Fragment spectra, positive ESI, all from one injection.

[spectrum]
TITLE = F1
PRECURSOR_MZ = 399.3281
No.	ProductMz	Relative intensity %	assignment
1	399.3272	100	C27H43O2+ precursor
2	173.0974	61
3	109.1021	36	C8H13+
4	381.3181	33
5	269.1911	18	C19H25O+ (C8H18O lost)
6	397.3124	15
7	157.1020	13	C12H13+
8	81.0702	11	C6H9+
9	161.0979	11
10	133.1023	11	C10H13+
11	174.1009	11
12	107.0861	10	C8H11+
13	289.2560	10
14	145.1014	10	C11H13+
15	382.3200	10
16	245.2256	10	C18H29+ (C9H14O2 lost)
17	95.0862	9	C7H11+
18	147.1166	8	C11H15+
19	105.0702	7	C8H9+
20	135.1187	7
21	121.1016	6	C9H13+
22	193.1940	6	C14H25+
23	243.1745	6	C17H23O+ (C10H20O lost)
24	131.0852	6	C10H11+
25	241.1608	6
26	149.1313	6	C11H17+
27	159.1170	6	C12H15+
28	255.1757	6	C18H23O+ (C9H20O lost)
-> Likely formula C27H42O2 ([M+H]+, ion C27H43O2+). Likely class: Steroids and steroid derivatives. Retention 521 s.
Structure candidates for C27H42O2 [M+H]+, most likely first: 0.11 CC(C)CCCC(C)C1CCC2C3=C(CCC21C)C1(C)CCC(O)CC1=CC3=O; 0.03 CC(C)CCCC(C)C1CCC2C3C=CC4=CC(=O)C(O)CC4(C)C3CCC12C; 0.86 none of these

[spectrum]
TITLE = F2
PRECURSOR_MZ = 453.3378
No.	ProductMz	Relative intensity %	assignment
1	245.1172	100	C15H17O3+
2	453.3373	80	C30H45O3+ precursor
3	246.1215	16
4	435.3281	14	C30H43O2+ (H2O lost)
5	451.3399	9
6	393.3131	8	C28H41O+ (C2H4O2 lost)
7	149.0614	6
8	394.3107	6
9	369.2799	5	C25H37O2+ (C5H8O lost)
10	95.0853	5	C7H11+
11	201.1297	5
12	229.1224	5	C15H17O2+
13	193.1916	5
14	227.1081	4	C15H15O2+
15	230.1313	4
-> Tentative composition C30H45O3+. The call may need more than this one scan. Retention 535 s.

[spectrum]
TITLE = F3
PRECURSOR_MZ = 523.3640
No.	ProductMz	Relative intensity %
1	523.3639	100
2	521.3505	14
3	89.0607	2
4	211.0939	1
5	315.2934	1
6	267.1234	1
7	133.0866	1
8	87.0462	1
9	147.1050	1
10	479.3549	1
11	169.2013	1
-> Tentative composition C28H52NaO7+. This scan alone may not settle the call. Retention 518 s.

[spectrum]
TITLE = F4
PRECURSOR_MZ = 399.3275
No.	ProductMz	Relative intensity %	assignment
1	399.3280	100	C27H43O2+ precursor
2	173.0965	57	C12H13O+
3	397.3137	32
4	381.3177	23
5	109.1028	17
6	145.1015	12	C11H13+
7	269.1913	12	C19H25O+ (C8H18O lost)
8	382.3181	10
9	157.1023	8
10	174.0999	8
11	133.1015	7	C10H13+
12	241.1614	7
13	95.0865	7	C7H11+
14	81.0709	7	C6H9+
15	175.1108	6	C12H15O+
16	243.1742	6	C17H23O+ (C10H20O lost)
17	147.0808	6	C10H11O+
18	147.1168	5	C11H15+
19	193.1946	5	C14H25+
20	289.2555	5
21	161.0964	5	C11H13O+
22	227.1447	5
23	245.2267	5	C18H29+ (C9H14O2 lost)
24	171.0802	5	C12H11O+
25	379.3044	5
26	105.0712	4	C8H9+
27	247.2406	4	C18H31+ (C9H12O2 lost)
28	187.1120	4	C13H15O+
-> Ion formula C27H43O2+; adduct and structure open. Likely class: Steroids and steroid derivatives. This scan alone may not settle the call. Retention 520 s.
Structure candidates for C27H42O2 [M+H]+, most likely first: 0.10 CC(C)CCCC(C)C1CCC2C3=C(CCC21C)C1(C)CCC(O)CC1=CC3=O; 0.03 CC(C)CCCC(C)C1CCC2C3C=CC4=CC(=O)C(O)CC4(C)C3CCC12C; 0.87 none of these

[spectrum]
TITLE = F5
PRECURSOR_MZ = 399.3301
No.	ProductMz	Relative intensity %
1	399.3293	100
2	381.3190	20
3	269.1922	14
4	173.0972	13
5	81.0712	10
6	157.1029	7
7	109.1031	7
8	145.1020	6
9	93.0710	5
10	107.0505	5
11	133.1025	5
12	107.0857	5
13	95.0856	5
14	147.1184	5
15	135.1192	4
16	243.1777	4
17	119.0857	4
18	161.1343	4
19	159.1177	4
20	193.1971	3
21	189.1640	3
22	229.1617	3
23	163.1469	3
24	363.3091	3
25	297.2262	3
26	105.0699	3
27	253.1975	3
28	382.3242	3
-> Mass differences fit H2O to 381.3190, 2 H2O to 363.3091. By mass alone: 107.0857 C8H11+, 105.0699 C8H9+, 95.0856 C7H11+, 93.0710 C7H9+, 81.0712 C6H9+. Retention 493 s.

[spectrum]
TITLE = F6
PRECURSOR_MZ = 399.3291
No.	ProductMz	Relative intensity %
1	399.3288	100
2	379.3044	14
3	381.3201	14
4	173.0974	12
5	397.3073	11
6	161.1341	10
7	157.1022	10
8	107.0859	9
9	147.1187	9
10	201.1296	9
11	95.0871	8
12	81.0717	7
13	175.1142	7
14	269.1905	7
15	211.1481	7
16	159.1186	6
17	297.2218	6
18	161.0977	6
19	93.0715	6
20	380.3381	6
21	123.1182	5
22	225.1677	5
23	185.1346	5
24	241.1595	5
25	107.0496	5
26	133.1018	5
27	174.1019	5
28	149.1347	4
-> Mass differences fit H2O to 381.3201. By mass alone: 107.0859 C8H11+. Retention 494 s.

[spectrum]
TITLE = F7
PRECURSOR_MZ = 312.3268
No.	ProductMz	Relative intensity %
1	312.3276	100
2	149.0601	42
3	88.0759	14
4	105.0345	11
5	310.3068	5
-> Ion formula C20H42NO+; adduct and structure open. This scan alone may not settle the call. Retention 534 s.

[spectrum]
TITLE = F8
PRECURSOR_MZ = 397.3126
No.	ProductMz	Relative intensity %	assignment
1	397.3126	100	C27H41O2+ precursor
2	81.0705	11	C6H9+
3	173.0973	7
4	133.1011	7	C10H13+
5	157.1018	7	C12H13+
6	107.0497	6	C7H7O+
7	159.1174	6	C12H15+
8	175.1489	6	C13H19+
9	145.1019	6	C11H13+
10	135.1171	5	C10H15+
11	109.1019	5	C8H13+
12	107.0858	5	C8H11+
13	269.1921	5
14	147.1179	5	C11H15+
15	379.3026	4
16	121.1021	4	C9H13+
17	161.1334	4	C12H17+
18	105.0693	4	C8H9+
19	95.0862	3	C7H11+
20	93.0702	3	C7H9+
21	119.0855	3	C9H11+
22	267.1766	3
23	131.0860	3	C10H11+
24	149.1324	3	C11H17+
25	175.1132	3
26	173.1321	3	C13H17+
27	161.0962	2	C11H13O+
28	127.1122	2	C8H15O+
-> Tentative composition C27H41O2+. This scan alone may not settle the call. Retention 511 s.

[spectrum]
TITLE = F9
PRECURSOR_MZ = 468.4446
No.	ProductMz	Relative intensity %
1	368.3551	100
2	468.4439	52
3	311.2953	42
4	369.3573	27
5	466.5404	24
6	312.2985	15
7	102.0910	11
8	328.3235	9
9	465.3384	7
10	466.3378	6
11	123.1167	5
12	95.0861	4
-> Tentative composition C29H58NO3+. This scan alone may not settle the call. Retention 522 s.

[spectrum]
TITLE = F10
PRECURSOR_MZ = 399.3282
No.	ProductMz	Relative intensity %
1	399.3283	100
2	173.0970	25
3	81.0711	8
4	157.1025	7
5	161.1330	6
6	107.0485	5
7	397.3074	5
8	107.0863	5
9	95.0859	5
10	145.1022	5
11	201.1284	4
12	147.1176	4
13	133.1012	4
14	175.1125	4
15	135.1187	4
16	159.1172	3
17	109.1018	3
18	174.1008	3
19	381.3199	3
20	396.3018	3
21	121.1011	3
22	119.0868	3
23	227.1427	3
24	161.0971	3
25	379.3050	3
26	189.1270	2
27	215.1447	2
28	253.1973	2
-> Mass differences fit H2O to 381.3199. Tentative formulas, best first: C27H43O2+ (score 0.57, explains 82%); C24H47O2S+ (score 0.11, explains 92%). Assuming C27H43O2+: assigned ions: 227.1427 C16H19O+, 201.1284 C14H17O+, 189.1270 C13H17O+, 175.1125 C12H15O+, 173.0970 C12H13O+, 161.1330 C12H17+, 161.0971 C11H13O+, 159.1172 C12H15+, 147.1176 C11H15+, 145.1022 C11H13+, 133.1012 C10H13+, 121.1011 C9H13+, 109.1018 C8H13+, 107.0863 C8H11+, 107.0485 C7H7O+, 95.0859 C7H11+, 81.0711 C6H9+. Retention 505 s.

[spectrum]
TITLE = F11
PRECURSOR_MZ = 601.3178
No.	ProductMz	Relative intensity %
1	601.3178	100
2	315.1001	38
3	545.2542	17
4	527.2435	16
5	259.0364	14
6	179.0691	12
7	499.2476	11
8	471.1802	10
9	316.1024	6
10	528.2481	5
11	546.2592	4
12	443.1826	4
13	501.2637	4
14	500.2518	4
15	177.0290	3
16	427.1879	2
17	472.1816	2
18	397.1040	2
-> Mass differences fit C4H8 to 545.2542. Tentative formulas, best first: C28H50NaO12+ (score 0.08, explains 95%). Retention 495 s.

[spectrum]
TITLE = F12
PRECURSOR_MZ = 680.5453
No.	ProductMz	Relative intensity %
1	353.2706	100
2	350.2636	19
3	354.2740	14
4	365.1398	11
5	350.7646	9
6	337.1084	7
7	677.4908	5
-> Tentative formulas, best first: C40H74NO7+ (score 0.20, explains 81%). Retention 480 s.

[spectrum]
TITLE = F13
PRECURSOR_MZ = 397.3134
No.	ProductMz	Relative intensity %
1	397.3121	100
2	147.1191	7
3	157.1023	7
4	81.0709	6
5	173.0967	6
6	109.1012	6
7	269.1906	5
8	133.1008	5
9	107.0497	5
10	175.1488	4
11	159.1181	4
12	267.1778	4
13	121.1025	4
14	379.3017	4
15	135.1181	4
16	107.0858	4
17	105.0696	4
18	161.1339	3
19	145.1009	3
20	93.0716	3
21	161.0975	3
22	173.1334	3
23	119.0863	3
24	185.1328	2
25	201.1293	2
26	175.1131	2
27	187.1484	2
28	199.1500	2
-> Mass differences fit H2O to 379.3017. By mass alone: 145.1009 C11H13+, 109.1012 C8H13+, 107.0858 C8H11+, 81.0709 C6H9+. Retention 510 s.

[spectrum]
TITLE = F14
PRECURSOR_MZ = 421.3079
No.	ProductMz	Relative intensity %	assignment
1	421.3075	100	C27H42NaO2+ precursor
2	180.9896	6
3	419.2949	5
4	147.1170	3	C11H15+
5	109.1018	3	C8H13+
6	152.9932	3
7	121.1004	2	C9H13+
8	173.0130	2
9	161.1332	2	C12H17+
10	243.2090	2
11	405.3492	2
12	189.0060	2
13	189.1648	2	C14H21+
14	359.2135	2
15	269.2249	2
16	159.1178	2	C12H15+
17	133.1028	2
18	177.0031	2
19	177.1616	2
20	199.0005	2
21	283.2451	2
22	175.1492	2	C13H19+
23	174.9910	1
24	227.0568	1
25	203.1800	1	C15H23+
26	205.1915	1
27	105.0711	1	C8H9+
28	123.1157	1
-> Ion formula C27H42NaO2+; adduct and structure open. Likely class: Steroids and steroid derivatives. Another ion of the same compound would help confirm this. Retention 541 s.

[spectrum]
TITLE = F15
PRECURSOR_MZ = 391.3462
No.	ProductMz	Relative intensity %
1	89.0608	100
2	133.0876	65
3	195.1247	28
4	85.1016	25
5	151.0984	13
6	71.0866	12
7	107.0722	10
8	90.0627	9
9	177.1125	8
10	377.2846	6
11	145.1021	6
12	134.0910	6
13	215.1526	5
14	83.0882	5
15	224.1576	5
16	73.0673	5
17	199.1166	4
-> By mass alone: 89.0608 C4H9O2+, 85.1016 C6H13+, 71.0866 C5H11+. Retention 490 s.

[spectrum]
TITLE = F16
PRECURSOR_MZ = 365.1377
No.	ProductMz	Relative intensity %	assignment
1	365.1380	100	C22H21O5+ precursor
2	95.0869	21
3	159.1175	15	C12H15+
4	145.1018	14	C11H13+
5	147.1185	14
6	133.1010	13	C10H13+
7	105.0352	7
8	107.0855	6	C8H11+
9	243.1006	5	C15H15O3+ (C7H6O2 lost)
10	93.0701	5	C7H9+
11	157.1015	4	C12H13+
12	121.1010	4	C9H13+
13	131.0826	4
14	213.1602	4
15	185.1316	4	C14H17+ (C8H4O5 lost)
16	97.1011	4	C7H13+
17	123.1167	4
18	143.0875	4
19	173.1335	3
20	163.0741	3	C10H11O2+
21	109.1025	3
-> Tentative composition C22H21O5+. Retention 531 s.

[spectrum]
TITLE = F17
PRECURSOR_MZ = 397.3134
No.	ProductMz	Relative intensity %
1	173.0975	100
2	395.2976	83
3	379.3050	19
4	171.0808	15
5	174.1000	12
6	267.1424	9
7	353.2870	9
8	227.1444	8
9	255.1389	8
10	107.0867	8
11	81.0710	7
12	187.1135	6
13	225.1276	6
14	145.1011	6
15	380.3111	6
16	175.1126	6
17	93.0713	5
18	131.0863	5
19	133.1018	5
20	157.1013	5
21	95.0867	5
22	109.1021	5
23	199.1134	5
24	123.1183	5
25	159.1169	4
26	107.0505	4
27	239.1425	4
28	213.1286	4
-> Mass differences fit H2O to 379.3050. By mass alone: 107.0867 C8H11+, 81.0710 C6H9+. Retention 504 s.

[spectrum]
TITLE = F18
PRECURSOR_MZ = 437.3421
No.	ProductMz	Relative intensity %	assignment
1	437.3421	100	C30H45O2+ precursor
2	419.3318	3	C30H43O+ (H2O lost)
3	287.2392	2
4	189.1669	2
5	191.1787	2	C14H23+
6	231.1382	2	C15H19O2+
7	149.0959	2	C10H13O+
8	109.1019	2	C8H13+
9	121.1032	2
10	135.1149	2	C10H15+
11	149.1333	1	C11H17+
12	173.1309	1	C13H17+
13	421.3496	1
14	215.1447	1
15	235.1645	1
16	137.1329	1	C10H17+
17	187.1467	1	C14H19+
18	203.1794	1	C15H23+
19	133.0979	1
20	159.1173	1	C12H15+
21	213.1278	1	C15H17O+
22	199.1479	1	C15H19+
23	163.1498	1
24	201.1249	1	C14H17O+
25	163.1125	1	C11H15O+
26	420.3394	1
27	177.1629	1	C13H21+
28	119.0831	1
-> Tentative composition C30H45O2+. Retention 535 s.

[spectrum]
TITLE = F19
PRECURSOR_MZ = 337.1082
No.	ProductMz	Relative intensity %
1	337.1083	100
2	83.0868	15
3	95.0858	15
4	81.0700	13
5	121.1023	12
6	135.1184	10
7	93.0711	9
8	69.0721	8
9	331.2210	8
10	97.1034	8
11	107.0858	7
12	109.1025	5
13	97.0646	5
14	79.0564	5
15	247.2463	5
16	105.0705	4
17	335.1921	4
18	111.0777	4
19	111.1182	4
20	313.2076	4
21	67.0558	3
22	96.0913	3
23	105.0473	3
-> By mass alone: 121.1023 C9H13+, 107.0858 C8H11+, 95.0858 C7H11+, 93.0711 C7H9+, 83.0868 C6H11+, 81.0700 C6H9+. Retention 482 s.

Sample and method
Organism or sample type: Homo sapiens
Acquired on: maXis
Preparation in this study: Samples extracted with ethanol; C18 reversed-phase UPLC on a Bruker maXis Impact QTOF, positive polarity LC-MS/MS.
Clinical group: healthy late preterm infant
Material: feces
Method: C18 RP-UPLC maXis Impact positive mode
